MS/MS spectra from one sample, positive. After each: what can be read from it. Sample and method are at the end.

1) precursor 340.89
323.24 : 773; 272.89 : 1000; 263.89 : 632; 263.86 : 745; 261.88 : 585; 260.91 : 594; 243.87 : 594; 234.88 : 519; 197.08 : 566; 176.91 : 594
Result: Reads as inorganic or metal-containing ion. Eluted at 1.5 min.

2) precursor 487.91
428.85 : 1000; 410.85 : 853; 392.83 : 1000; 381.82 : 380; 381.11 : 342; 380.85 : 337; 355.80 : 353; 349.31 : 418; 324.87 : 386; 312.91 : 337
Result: Reads as inorganic or metal-containing ion. Eluted at 1.5 min.

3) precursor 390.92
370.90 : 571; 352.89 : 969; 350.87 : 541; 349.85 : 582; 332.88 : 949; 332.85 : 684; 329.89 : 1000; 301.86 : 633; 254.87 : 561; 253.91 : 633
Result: Reads as inorganic or metal-containing ion. Eluted at 1.5 min.

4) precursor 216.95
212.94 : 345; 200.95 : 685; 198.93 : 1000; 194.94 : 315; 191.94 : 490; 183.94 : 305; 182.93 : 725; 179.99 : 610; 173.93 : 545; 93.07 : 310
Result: Reads as inorganic or metal-containing ion. Eluted at 1.5 min.

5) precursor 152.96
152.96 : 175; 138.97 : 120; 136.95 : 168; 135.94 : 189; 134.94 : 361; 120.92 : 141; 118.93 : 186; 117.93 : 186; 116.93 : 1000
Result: Reads as inorganic or metal-containing ion. Eluted at 1.6 min.

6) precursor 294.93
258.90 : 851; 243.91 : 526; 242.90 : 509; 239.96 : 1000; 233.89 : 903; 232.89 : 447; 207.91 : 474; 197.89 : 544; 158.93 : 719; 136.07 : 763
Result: Reads as inorganic or metal-containing ion. Eluted at 1.6 min.

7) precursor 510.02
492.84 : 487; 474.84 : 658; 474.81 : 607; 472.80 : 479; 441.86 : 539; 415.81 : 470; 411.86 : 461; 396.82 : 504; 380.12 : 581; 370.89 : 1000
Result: Reads as inorganic or metal-containing ion. Eluted at 1.7 min.

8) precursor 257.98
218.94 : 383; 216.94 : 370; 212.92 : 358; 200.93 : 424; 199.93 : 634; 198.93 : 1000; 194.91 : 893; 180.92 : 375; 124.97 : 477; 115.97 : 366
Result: Reads as inorganic or metal-containing ion. Eluted at 1.7 min.

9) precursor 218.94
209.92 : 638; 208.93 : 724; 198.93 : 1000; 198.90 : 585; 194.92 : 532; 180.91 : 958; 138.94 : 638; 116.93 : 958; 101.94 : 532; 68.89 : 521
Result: Reads as inorganic or metal-containing ion. Eluted at 1.7 min.

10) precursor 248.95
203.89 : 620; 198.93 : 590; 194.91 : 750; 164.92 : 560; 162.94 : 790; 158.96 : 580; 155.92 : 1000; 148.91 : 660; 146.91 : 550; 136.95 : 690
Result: Reads as inorganic or metal-containing ion. Eluted at 1.7 min.

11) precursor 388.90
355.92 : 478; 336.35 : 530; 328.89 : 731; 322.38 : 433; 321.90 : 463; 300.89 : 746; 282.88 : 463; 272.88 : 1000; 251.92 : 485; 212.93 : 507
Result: Reads as inorganic or metal-containing ion. Eluted at 1.8 min.

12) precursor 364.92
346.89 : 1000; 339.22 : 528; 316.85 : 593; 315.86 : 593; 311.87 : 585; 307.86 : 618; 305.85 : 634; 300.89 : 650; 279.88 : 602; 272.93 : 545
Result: Reads as inorganic or metal-containing ion. Eluted at 1.8 min.

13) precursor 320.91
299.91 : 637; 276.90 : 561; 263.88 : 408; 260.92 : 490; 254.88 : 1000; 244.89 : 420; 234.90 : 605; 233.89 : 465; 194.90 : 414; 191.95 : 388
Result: Reads as inorganic or metal-containing ion. Eluted at 1.9 min.

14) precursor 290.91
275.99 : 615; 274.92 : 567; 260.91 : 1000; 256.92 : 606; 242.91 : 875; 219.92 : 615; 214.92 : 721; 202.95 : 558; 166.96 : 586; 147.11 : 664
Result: Reads as inorganic or metal-containing ion. Eluted at 1.9 min.

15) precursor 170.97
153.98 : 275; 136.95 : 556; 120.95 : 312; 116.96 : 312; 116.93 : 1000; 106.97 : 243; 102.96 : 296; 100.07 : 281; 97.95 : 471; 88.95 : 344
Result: Reads as inorganic or metal-containing ion. Eluted at 1.9 min.

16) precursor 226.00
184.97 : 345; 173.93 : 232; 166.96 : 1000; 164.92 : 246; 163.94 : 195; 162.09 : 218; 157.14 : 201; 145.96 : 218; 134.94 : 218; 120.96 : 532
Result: Reads as inorganic or metal-containing ion. Eluted at 1.9 min.

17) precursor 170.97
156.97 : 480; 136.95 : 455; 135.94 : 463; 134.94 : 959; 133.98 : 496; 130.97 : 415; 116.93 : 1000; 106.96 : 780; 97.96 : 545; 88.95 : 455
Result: Reads as inorganic or metal-containing ion. Eluted at 1.9 min.

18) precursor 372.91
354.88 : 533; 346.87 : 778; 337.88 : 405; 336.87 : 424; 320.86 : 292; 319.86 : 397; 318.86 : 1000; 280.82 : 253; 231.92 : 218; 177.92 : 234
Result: Reads as inorganic or metal-containing ion. Eluted at 2.0 min.

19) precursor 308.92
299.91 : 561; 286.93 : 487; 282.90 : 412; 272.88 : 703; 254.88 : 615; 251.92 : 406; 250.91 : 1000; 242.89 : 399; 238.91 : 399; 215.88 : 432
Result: Reads as inorganic or metal-containing ion. Eluted at 2.0 min.

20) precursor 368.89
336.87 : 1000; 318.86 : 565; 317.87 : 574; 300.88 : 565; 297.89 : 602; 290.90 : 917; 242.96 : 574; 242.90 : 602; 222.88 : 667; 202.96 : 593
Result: Reads as inorganic or metal-containing ion. Eluted at 2.1 min.

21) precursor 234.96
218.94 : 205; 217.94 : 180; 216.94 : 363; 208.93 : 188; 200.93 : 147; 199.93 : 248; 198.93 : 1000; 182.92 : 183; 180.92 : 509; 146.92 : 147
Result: Reads as inorganic or metal-containing ion. Eluted at 2.1 min.

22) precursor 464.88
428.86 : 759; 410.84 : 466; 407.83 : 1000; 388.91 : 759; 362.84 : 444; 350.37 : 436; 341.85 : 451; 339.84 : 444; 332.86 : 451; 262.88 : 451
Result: Reads as inorganic or metal-containing ion. Eluted at 2.1 min.

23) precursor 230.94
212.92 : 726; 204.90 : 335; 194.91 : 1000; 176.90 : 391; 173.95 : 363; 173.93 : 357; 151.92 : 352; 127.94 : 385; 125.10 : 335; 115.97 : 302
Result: Reads as inorganic or metal-containing ion. Eluted at 2.1 min.

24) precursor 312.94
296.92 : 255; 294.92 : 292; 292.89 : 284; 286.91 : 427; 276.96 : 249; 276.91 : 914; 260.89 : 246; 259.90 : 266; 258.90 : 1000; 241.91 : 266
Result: Reads as inorganic or metal-containing ion. Eluted at 2.2 min.

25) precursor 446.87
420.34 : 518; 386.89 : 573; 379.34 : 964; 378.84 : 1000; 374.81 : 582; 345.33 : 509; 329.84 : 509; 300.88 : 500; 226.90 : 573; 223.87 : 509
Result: Reads as inorganic or metal-containing ion. Eluted at 2.2 min.

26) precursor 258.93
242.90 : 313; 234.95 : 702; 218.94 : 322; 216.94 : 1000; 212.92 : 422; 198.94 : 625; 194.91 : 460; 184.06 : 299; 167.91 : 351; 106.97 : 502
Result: Reads as inorganic or metal-containing ion. Eluted at 2.3 min.

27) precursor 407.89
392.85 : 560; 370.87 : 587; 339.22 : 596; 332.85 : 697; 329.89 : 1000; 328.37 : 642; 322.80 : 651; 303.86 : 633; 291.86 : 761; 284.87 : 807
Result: Reads as inorganic or metal-containing ion. Eluted at 2.3 min.

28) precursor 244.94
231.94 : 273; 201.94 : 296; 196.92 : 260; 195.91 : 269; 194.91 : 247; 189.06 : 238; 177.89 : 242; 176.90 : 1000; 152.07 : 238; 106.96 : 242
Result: Reads as inorganic or metal-containing ion. Eluted at 2.3 min.

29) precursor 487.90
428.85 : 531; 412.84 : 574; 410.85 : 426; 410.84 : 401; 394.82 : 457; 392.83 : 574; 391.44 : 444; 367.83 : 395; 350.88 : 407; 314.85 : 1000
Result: Reads as inorganic or metal-containing ion. Eluted at 2.3 min.

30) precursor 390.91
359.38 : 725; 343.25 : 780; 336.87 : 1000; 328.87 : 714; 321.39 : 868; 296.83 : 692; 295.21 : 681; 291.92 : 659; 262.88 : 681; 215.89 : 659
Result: Reads as inorganic or metal-containing ion. Eluted at 2.3 min.

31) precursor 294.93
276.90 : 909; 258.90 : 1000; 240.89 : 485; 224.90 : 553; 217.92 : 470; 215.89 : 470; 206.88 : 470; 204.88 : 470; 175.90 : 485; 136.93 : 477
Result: Reads as inorganic or metal-containing ion. Eluted at 2.4 min.

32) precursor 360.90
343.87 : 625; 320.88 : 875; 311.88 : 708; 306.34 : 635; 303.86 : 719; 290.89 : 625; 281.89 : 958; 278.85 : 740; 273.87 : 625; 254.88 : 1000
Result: Reads as inorganic or metal-containing ion. Eluted at 2.4 min.

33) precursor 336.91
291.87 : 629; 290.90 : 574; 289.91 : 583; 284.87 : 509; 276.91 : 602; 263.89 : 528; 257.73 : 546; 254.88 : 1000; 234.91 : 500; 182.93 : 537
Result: Reads as inorganic or metal-containing ion. Eluted at 2.4 min.

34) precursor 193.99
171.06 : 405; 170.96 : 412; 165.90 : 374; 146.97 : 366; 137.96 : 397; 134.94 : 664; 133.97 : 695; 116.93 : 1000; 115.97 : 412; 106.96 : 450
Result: Reads as inorganic or metal-containing ion. Eluted at 2.5 min.

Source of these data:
The study covers: Acropora yongei, Pocillopora damicornis, Bryopsis, Halimeda
Mass spectrometer: maXis
Method: maXis instrument
Project: coral-algae laboratory interaction experiments
Repository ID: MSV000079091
